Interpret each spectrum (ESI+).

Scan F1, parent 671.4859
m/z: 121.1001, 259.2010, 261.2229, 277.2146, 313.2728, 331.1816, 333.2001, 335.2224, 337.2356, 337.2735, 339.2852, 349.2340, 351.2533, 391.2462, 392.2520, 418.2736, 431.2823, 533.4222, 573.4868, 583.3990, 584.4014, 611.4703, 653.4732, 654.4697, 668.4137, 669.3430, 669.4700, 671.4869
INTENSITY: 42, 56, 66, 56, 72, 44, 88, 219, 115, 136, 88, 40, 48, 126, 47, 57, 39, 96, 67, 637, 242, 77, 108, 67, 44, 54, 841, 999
Ion formula probably C39H68NaO7+. (p = 0.66). Retention 622 s.
Ranked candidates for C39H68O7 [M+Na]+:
  Uvaricin, CCCCCCCCCCC(OC(C)=O)C1CCC(C2CCC(C(O)CCCCCCCCCCCCC3=CC(C)OC3=O)O2)O1, p=35%
  none of these, p=65%
Annotated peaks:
  m/z 121.1001 C9H13+
  m/z 277.2146 C16H30NaO2+
  m/z 313.2728 C19H37O3+
  m/z 335.2224 C20H31O4+
  m/z 337.2356 C18H34NaO4+
  m/z 337.2735 C21H37O3+
  m/z 349.2340 C19H34NaO4+
  m/z 351.2533 C21H35O4+
  m/z 533.4222 C33H57O5+
  m/z 583.3990 C34H56NaO6+ (loss of C5H12O)
  m/z 653.4732 C39H66NaO6+ (loss of H2O)
  m/z 671.4869 C39H68NaO7+ (precursor)

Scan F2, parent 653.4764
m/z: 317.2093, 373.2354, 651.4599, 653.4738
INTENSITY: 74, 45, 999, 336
Ion formula probably C39H66NaO6+. This scan alone may not settle the call. Retention 619 s.

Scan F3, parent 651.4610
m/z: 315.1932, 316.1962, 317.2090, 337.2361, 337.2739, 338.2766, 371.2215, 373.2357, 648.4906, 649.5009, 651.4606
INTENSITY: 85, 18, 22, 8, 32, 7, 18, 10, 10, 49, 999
Ion formula probably C39H64NaO6+. Retention 621 s.
Annotated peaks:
  m/z 315.1932 C18H28NaO3+
  m/z 317.2090 C18H30NaO3+
  m/z 337.2739 C21H37O3+
  m/z 371.2215 C23H31O4+
  m/z 651.4606 C39H64NaO6+ (precursor)

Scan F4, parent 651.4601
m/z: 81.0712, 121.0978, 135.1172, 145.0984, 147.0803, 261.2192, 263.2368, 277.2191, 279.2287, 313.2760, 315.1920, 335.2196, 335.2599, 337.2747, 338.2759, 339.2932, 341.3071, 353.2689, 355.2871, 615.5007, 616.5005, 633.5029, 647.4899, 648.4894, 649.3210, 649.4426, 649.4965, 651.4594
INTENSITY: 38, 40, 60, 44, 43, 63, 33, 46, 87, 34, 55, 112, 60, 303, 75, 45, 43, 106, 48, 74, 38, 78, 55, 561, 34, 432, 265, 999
Ion formula probably C39H64NaO6+. This scan alone may not settle the call. Retention 604 s.

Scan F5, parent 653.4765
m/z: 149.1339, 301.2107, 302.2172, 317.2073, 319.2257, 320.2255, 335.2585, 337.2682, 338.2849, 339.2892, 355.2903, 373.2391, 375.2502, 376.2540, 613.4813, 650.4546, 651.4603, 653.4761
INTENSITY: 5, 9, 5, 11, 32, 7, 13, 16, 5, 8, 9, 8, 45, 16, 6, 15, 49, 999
Ion formula probably C39H66NaO6+. This scan alone may not settle the call. Retention 613 s.

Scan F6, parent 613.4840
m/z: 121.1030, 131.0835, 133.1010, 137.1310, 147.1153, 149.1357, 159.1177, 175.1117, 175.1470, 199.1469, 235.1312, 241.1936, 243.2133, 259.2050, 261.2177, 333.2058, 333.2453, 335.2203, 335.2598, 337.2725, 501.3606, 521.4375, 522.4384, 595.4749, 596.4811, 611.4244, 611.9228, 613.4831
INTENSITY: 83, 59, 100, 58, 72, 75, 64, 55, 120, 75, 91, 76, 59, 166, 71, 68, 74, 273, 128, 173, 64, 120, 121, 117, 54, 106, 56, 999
Ion C39H65O5+, likely [M+H]+ of C39H64O5; structure open. Retention 614 s.

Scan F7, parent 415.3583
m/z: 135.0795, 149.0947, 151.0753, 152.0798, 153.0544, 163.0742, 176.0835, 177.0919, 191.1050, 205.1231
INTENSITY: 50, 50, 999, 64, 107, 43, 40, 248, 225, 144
The ion is C28H47O2+. This scan alone may not settle the call. (p = 0.91). Retention 626 s.
Ranked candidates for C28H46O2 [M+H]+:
  CC(C)=CCCC(C)CCCC(C)CCCC1(C)CCc2cc(O)c(C)c(C)c2O1, p=12%
  CC(C)=CCCC(C)CCCC(C)CCCC1(C)CCc2c(C)c(O)cc(C)c2O1, p=6%
  none of these, p=82%
Annotated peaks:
  m/z 135.0795 C9H11O+
  m/z 151.0753 C9H11O2+
  m/z 177.0919 C11H13O2+
  m/z 205.1231 C13H17O2+

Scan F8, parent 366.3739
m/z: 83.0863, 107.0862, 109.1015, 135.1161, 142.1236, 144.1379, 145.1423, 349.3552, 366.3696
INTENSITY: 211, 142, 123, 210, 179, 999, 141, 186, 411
The ion is C24H48NO+. This scan alone may not settle the call. (p = 0.92). Retention 622 s.
Annotated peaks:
  m/z 83.0863 C6H11+
  m/z 107.0862 C8H11+
  m/z 109.1015 C8H13+
  m/z 135.1161 C10H15+
  m/z 144.1379 C8H18NO+
  m/z 366.3696 C24H48NO+ (precursor)

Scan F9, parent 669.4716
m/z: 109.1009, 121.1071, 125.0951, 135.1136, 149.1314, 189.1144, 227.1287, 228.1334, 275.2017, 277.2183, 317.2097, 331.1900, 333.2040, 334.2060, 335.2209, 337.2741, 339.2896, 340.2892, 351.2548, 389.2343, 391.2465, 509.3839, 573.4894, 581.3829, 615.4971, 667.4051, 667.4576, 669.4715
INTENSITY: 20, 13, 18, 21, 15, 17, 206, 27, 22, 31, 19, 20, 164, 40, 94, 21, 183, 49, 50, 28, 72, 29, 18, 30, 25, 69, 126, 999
Ion formula probably C39H66NaO7+. This ion alone may not settle the call. Retention 610 s.

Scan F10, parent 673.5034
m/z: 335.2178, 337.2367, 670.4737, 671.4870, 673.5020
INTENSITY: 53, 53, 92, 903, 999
Ion formula probably C39H70NaO7+. Retention 604 s.

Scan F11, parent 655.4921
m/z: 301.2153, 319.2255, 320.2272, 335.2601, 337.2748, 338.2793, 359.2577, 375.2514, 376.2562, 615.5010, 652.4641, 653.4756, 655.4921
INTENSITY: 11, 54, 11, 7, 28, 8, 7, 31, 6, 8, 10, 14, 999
Ion C39H68NaO6+, likely [M+Na]+ of C39H68O6; structure open. Class: Glycerolipids. (p = 0.75). Retention 626 s.
Annotated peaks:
  m/z 301.2153 C20H29O2+
  m/z 337.2748 C21H37O3+
  m/z 359.2577 C23H35O3+
  m/z 655.4921 C39H68NaO6+ (precursor)

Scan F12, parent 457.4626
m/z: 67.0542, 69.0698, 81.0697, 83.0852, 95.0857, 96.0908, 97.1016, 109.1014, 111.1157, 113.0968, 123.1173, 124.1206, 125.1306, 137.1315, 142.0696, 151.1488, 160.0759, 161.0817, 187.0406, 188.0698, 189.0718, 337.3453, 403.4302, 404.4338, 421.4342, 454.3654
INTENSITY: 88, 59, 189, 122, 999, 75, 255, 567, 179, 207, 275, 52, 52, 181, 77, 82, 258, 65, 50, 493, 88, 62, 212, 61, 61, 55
Ion C29H61O3+, likely [M+H]+ of C29H60O3; structure open. Class: Fatty Acyls. (p = 0.90). Retention 623 s.
Annotated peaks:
  m/z 67.0542 C5H7+
  m/z 69.0698 C5H9+
  m/z 81.0697 C6H9+
  m/z 83.0852 C6H11+
  m/z 95.0857 C7H11+
  m/z 97.1016 C7H13+
  m/z 109.1014 C8H13+
  m/z 113.0968 C7H13O+
  m/z 123.1173 C9H15+
  m/z 137.1315 C10H17+
  m/z 151.1488 C11H19+
  m/z 403.4302 C29H55+ (loss of 3 H2O)

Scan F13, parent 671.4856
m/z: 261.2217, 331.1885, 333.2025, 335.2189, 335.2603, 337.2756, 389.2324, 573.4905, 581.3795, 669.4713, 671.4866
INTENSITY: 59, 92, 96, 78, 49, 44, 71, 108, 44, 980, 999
Ion formula probably C39H68NaO7+. This scan alone may not settle the call. Retention 613 s.

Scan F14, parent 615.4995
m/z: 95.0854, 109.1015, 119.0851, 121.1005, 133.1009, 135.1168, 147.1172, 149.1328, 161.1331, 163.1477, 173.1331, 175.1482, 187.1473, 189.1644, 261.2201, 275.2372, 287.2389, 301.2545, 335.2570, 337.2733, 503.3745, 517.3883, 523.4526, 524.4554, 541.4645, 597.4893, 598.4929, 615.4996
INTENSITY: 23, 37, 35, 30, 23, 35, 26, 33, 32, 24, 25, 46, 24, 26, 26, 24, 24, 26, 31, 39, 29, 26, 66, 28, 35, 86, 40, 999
Ion formula probably C39H67O5+. (p = 0.86). Retention 626 s.
Annotated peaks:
  m/z 95.0854 C7H11+
  m/z 109.1015 C8H13+
  m/z 119.0851 C9H11+
  m/z 121.1005 C9H13+
  m/z 133.1009 C10H13+
  m/z 135.1168 C10H15+
  m/z 147.1172 C11H15+
  m/z 149.1328 C11H17+
  m/z 161.1331 C12H17+
  m/z 163.1477 C12H19+
  m/z 173.1331 C13H17+
  m/z 175.1482 C13H19+
  m/z 187.1473 C14H19+
  m/z 189.1644 C14H21+
  m/z 261.2201 C18H29O+
  m/z 275.2372 C19H31O+
  m/z 335.2570 C21H35O3+
  m/z 337.2733 C21H37O3+
  m/z 503.3745 C31H51O5+
  m/z 517.3883 C32H53O5+ (loss of C7H14)
  m/z 523.4526 C36H59O2+ (loss of C3H8O3)
  m/z 597.4893 C39H65O4+ (loss of H2O)
  m/z 615.4996 C39H67O5+ (precursor)

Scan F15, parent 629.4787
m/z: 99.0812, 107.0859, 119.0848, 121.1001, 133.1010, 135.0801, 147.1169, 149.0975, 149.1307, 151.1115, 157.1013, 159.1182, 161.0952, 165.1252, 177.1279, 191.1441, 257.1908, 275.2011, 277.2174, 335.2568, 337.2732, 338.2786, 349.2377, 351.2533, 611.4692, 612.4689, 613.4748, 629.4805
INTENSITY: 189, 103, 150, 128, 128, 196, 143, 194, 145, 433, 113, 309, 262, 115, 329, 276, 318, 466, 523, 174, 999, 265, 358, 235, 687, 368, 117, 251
Ion formula probably C39H65O6+. Retention 622 s.
Annotated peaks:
  m/z 99.0812 C6H11O+
  m/z 107.0859 C8H11+
  m/z 119.0848 C9H11+
  m/z 121.1001 C9H13+
  m/z 133.1010 C10H13+
  m/z 135.0801 C9H11O+
  m/z 147.1169 C11H15+
  m/z 151.1115 C10H15O+
  m/z 157.1013 C12H13+
  m/z 161.0952 C11H13O+
  m/z 177.1279 C12H17O+
  m/z 257.1908 C18H25O+
  m/z 275.2011 C18H27O2+
  m/z 335.2568 C21H35O3+
  m/z 337.2732 C21H37O3+
  m/z 349.2377 C21H33O4+
  m/z 351.2533 C21H35O4+
  m/z 611.4692 C39H63O5+ (loss of H2O)
  m/z 629.4805 C39H65O6+ (precursor)

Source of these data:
Source given for the study: food metagenome
Mass spectrometer: maXis
Study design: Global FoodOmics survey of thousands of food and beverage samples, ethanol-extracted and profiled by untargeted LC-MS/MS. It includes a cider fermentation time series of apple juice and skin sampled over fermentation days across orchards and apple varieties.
Extract: ethanol-water
Method: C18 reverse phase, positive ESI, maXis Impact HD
Material: food
Study: GFOP - Food - Plate1-26;28
Tags: Food, Global FoodOmics, GFOP, Beverage
